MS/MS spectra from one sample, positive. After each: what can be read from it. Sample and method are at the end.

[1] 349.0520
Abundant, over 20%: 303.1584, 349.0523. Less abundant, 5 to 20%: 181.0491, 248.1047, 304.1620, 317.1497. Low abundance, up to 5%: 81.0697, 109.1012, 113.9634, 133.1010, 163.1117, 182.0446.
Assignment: Tentative composition C14H14NaO9+. Another ion of the same compound would help confirm this. Elutes at 133 s.

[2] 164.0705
Abundant, over 20%: 164.0702 [C9H10NO2+ precursor]. Less abundant, 5 to 20%: 79.0541 [C6H7+ (loss of C3H3NO2)], 119.0854, 123.0436 [C7H7O2+ (loss of C2H3N)], 137.0959, 147.0439 [C9H7O2+ (loss of NH3)]. Low abundance, up to 5%: 81.0698 [C6H9+ (loss of C3HNO2)], 91.0540 [C7H7+ (loss of C2H3NO2)], 93.0698 [C7H9+ (loss of C2HNO2)], 105.0697 [C8H9+ (loss of CHNO2)], 107.0854, 117.0698, 119.0489 [C8H7O+ (loss of CH3NO)], 121.0644 [C8H9O+ (loss of HNCO)], 122.0598 [C7H8NO+ (loss of C2H2O)], 123.0548, 135.0438 [C8H7O2+ (loss of CH3N)], 136.0753 [C8H10NO+ (loss of CO)], 140.0295, 145.0646, 147.0803, 147.1164.
Assignment: Tentative composition C9H10NO2+. Elutes at 130 s.

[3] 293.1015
Abundant, over 20%: 223.0047, 229.0859 [C14H13O3+ (loss of CH2O2 + H2O)], 257.0803 [C15H13O4+ (loss of 2 H2O)], 270.9894, 275.0909 [C15H15O5+ (loss of H2O)]. Less abundant, 5 to 20%: 81.0697 [C6H9+], 127.0725, 201.0907 [C13H13O2+ (loss of C2H4O4)], 213.0902 [C14H13O2+ (loss of CH4O4)], 224.0076, 239.0698 [C15H11O3+ (loss of 3 H2O)], 258.0837, 270.0414, 288.0526, 289.0003, 293.1004 [C15H17O6+ precursor]. Low abundance, up to 5%: 95.0856, 125.0232 [C6H5O3+], 203.1062, 211.0756, 231.1001, 252.0843.
Assignment: Likely Altenuene, COc1cc(O)c2c(c1)C1=CC(O)C(O)CC1(C)OC2=O (C15H16O6, [M+H]+). Elutes at 129 s.
Ranked candidates for C15H16O6 [M+H]+: Altenuene, COc1cc(O)c2c(c1)C1=CC(O)C(O)CC1(C)OC2=O (0.87) | other (0.13)

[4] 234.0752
Abundant, over 20%: 188.0702 [C11H10NO2+ (loss of CH2O2)], 190.0854 [C11H12NO2+ (loss of CO2)], 217.0851, 234.0750 [C12H12NO4+ precursor]. Less abundant, 5 to 20%: 85.0282 [C4H5O2+], 120.0805 [C8H10N+], 134.0963 [C9H12N+ (loss of C3O4)], 144.0804 [C10H10N+ (loss of C2H2O4)], 160.0752 [C10H10NO+ (loss of C2H2O3)], 162.0546 [C9H8NO2+ (loss of C3H4O2)], 162.0909 [C10H12NO+ (loss of C2O3)], 175.0750 [C11H11O2+ (loss of CHNO2)], 177.0905, 189.0902, 191.0690 [C11H11O3+ (loss of HNCO)], 205.0844, 207.0644 [C11H11O4+ (loss of HCN)]. Low abundance, up to 5%: 118.0648 [C8H8N+], 149.1322, 161.0952, 189.0731, 191.0886.
Assignment: The ion is C12H12NO4+. A better scan would help confirm this. Elutes at 126 s.

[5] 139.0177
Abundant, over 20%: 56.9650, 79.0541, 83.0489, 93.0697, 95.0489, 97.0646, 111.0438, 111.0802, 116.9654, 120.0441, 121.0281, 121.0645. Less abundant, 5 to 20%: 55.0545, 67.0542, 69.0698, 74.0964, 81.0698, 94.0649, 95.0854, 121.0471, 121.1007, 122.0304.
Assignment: Low-mass fragments fit 55.0545 C4H7+. Elutes at 127 s.

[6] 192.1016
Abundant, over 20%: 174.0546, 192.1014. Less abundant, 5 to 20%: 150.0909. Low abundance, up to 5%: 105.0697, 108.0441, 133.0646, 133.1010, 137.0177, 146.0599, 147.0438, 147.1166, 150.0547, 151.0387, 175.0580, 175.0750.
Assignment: The ion is C11H14NO2+. A better scan would help confirm this. Elutes at 127 s.

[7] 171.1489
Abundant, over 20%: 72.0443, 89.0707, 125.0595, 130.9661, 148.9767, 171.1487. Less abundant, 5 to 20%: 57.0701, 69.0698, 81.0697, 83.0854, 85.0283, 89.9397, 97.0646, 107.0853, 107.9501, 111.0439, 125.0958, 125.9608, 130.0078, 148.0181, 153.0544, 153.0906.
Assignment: The ion is C9H19N2O+. A better scan would help confirm this. Much of the strong signal is not assigned to this ion. Elutes at 126 s.

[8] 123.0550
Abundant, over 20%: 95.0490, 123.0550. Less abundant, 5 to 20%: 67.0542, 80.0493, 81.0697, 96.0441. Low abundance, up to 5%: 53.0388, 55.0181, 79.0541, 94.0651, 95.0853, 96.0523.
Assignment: The ion is C6H7N2O+. Elutes at 132 s.

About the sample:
Source: Alternaria
Acquired on: Q Exactive
Study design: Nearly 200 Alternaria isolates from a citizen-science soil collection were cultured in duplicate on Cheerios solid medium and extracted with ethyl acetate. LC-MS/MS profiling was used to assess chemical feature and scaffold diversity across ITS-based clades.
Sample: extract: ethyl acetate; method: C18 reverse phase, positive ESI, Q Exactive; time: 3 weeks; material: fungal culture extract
Project: Chemical and Genetic Fungal Diversity
Keywords: LCMS, ALTERNARIA
